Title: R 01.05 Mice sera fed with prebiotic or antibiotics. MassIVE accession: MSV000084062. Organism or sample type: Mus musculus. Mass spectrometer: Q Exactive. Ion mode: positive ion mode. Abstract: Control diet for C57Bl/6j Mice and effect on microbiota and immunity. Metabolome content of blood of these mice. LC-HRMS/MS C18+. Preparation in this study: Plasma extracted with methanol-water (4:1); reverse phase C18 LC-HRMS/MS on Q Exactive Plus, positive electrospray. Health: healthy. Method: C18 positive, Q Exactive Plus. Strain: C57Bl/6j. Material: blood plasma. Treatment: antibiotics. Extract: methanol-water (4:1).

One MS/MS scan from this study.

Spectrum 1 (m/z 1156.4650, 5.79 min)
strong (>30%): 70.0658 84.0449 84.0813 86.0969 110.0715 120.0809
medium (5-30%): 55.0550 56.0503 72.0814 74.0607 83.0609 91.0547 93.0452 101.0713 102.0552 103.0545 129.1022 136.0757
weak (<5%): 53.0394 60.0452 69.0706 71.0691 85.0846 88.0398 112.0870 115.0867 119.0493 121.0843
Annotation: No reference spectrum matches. No formula scored well.
